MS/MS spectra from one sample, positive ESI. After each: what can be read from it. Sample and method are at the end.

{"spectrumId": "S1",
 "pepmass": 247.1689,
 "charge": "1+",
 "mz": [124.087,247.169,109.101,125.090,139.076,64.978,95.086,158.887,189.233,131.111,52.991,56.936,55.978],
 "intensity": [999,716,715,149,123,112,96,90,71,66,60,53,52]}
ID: Possibly a dimer of the ion at 124.087. Small ions: 124.087 C6H10N3+, 109.101 C8H13+, 95.086 C7H11+. No formula scored well. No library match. Retention 247 s.

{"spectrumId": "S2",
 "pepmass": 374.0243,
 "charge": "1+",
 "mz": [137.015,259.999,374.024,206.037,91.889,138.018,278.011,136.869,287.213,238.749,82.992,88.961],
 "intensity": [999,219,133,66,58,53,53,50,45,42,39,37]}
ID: Likely Meloxicam, Cc1cnc(NC(=O)C2=C(O)c3ccccc3S(=O)(=O)N2C)s1 (C14H13N3O4S2, [M+Na]+). Confidence 0.87. Retention 258 s.
Assigned peaks: 374.024 precursor; 259.999 C10H7NNaO4S+; 206.037 C7H9N3NaOS+; 137.015 C4H6N2NaS+
Structure candidates for C14H13N3O4S2 [M+Na]+, most likely first: Meloxicam, Cc1cnc(NC(=O)C2=C(O)c3ccccc3S(=O)(=O)N2C)s1 87%; Cc1csc(NC(=O)C2=C(O)c3ccccc3S(=O)(=O)N2C)n1 5%; not listed 8%

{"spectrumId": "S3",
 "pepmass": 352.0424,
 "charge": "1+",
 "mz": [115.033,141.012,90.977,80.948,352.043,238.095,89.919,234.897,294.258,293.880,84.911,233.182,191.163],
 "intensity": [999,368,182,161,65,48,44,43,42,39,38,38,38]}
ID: Likely Meloxicam, Cc1cnc(NC(=O)C2=C(O)c3ccccc3S(=O)(=O)N2C)s1 (C14H13N3O4S2, [M+H]+). Confidence 0.85. Retention 268 s.
Assigned peaks: 352.043 precursor; 141.012 C5H5N2OS+ (*C(=O)Nc1ncc(C)s1); 115.033 C4H7N2S+ (*Nc1ncc(C)s1)
Structure candidates for C14H13N3O4S2 [M+H]+, most likely first: Meloxicam, Cc1cnc(NC(=O)C2=C(O)c3ccccc3S(=O)(=O)N2C)s1 85%; CN1C(C(=O)N=c2sccn2C)=C(O)c2ccccc2S1(=O)=O (in silico) 3%; not listed 12%

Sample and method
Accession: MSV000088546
